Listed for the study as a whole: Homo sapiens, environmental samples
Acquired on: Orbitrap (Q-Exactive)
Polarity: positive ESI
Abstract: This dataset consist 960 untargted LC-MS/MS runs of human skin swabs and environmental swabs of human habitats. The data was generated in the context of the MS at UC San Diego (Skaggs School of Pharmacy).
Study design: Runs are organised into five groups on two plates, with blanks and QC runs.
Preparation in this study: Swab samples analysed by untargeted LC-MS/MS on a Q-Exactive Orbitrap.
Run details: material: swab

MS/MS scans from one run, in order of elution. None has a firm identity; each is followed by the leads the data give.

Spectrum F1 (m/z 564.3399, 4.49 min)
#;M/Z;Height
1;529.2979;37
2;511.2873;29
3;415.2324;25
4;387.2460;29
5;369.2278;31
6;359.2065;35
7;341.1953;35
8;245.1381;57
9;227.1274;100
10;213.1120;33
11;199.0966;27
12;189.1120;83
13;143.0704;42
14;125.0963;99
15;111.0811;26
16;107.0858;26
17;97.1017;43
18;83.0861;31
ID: Ion formula probably C27H50NO11+.

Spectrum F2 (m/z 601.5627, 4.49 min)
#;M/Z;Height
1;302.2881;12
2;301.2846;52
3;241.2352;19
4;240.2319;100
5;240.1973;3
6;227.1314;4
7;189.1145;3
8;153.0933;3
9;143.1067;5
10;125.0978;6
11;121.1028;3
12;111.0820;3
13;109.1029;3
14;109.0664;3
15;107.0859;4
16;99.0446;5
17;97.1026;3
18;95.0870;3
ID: Ion formula probably C34H73N4O4+. Estimated probability 0.78.

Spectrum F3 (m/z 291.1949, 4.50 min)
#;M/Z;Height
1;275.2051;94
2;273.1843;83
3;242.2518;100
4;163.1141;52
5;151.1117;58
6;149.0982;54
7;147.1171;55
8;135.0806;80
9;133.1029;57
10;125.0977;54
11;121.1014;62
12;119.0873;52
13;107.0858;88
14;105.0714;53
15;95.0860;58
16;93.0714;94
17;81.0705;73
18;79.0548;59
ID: Losses from the precursor: H2O to 273.1843. By mass alone: 135.0806 C9H11O+, 107.0858 C8H11+, 81.0705 C6H9+. No formula scored well. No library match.

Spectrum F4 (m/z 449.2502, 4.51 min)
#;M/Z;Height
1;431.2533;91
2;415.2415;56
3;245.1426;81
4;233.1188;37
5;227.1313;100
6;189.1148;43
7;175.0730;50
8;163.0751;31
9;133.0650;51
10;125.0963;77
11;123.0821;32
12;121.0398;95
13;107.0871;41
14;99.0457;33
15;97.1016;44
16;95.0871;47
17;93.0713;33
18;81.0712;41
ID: Ion formula probably C23H38NaO7+. Another ion of the same compound would help confirm this.

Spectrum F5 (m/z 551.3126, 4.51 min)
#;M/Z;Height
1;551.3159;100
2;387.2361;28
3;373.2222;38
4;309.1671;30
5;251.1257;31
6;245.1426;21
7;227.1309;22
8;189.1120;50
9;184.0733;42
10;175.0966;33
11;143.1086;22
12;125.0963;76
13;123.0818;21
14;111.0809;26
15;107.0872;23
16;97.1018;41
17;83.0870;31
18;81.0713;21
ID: By mass alone: 125.0963 C8H13O+, 111.0809 C7H11O+, 97.1018 C7H13+. No formula scored well. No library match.

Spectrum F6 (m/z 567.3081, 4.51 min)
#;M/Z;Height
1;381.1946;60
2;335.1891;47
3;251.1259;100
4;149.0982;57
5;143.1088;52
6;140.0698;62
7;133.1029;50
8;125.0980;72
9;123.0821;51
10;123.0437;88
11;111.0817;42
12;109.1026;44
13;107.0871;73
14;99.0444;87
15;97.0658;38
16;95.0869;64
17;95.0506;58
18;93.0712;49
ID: By mass alone: 99.0444 C5H7O2+. No formula scored well. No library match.

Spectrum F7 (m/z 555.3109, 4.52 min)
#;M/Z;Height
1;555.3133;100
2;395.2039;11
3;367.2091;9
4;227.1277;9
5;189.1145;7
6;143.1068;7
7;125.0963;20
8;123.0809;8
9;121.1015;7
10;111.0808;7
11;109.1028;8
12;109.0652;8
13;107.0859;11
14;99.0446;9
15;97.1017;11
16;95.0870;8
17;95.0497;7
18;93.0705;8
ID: Ion formula probably C27H48NaO10+. Another ion of the same compound would help confirm this.

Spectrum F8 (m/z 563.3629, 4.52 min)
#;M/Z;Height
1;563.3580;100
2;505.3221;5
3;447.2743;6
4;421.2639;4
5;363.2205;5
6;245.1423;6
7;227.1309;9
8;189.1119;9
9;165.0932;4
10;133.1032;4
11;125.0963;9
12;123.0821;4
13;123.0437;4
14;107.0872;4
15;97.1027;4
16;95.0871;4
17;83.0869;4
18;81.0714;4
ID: By mass alone: 125.0963 C8H13O+. No formula scored well. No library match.

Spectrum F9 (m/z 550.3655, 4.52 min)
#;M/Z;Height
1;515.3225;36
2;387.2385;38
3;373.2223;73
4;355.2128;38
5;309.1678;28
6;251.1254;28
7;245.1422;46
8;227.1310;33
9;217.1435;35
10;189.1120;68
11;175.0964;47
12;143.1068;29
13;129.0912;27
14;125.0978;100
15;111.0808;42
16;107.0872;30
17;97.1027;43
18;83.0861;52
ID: By mass alone: 143.1068 C8H15O2+, 111.0808 C7H11O+, 83.0861 C6H11+. No formula scored well. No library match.

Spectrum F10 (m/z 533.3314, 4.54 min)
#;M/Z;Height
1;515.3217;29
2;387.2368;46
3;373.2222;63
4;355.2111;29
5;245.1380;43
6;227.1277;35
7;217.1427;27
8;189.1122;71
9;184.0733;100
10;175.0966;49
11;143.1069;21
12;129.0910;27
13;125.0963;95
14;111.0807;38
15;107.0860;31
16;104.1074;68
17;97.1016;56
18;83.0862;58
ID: Losses from the precursor: H2O to 515.3217. By mass alone: 125.0963 C8H13O+, 104.1074 C5H14NO+, 83.0862 C6H11+. Possible markers: 104.1074 (choline). No formula scored well. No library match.

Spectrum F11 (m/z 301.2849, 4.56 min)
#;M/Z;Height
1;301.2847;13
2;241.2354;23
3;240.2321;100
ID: Likely lauramidopropyl dimethylamine oxide, CCCCCCCCCCCC(=O)NCCC[N+](C)(C)[O-] or a close isomer (C17H36N2O2, [M+H]+). Estimated probability 0.76.
Ranked candidates for C17H36N2O2 [M+H]+: lauramidopropyl dimethylamine oxide, CCCCCCCCCCCC(=O)NCCC[N+](C)(C)[O-], p=76%; other, p=24%

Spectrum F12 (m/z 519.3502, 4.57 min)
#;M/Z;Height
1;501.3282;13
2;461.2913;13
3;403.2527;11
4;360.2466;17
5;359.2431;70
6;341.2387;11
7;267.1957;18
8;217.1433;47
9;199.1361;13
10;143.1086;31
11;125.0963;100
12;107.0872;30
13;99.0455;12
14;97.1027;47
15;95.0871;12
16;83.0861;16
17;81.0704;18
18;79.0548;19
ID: Ion formula probably C25H52NaO9+. Another ion of the same compound would help confirm this.

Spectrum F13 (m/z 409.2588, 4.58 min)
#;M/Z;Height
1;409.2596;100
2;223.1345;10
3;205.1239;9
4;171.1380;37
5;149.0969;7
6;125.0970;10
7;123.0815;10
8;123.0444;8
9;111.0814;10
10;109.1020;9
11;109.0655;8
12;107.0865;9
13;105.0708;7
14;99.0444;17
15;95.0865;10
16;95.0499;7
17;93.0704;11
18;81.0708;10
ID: Ion formula probably C23H37O6+. Estimated probability 0.63.

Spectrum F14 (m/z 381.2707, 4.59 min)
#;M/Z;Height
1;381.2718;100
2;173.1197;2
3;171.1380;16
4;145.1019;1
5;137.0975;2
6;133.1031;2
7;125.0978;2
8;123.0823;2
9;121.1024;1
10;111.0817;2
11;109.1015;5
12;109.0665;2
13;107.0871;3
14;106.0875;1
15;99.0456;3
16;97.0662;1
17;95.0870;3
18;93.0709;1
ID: Ion formula probably C19H38N2NaO4+. Another ion of the same compound would help confirm this. Estimated probability 0.82.

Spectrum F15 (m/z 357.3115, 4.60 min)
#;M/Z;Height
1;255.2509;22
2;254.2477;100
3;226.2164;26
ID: Ion formula probably C20H41N2O3+. Estimated probability 0.80.
Ranked candidates for C20H40N2O3 [M+H]+: carboxymethyl-dimethyl-[3-(tridecanoylamino)propyl]azanium, CCCCCCCCCCCCC(=O)NCCC[N+](C)(C)CC(=O)[O-], p=50%; other, p=50%
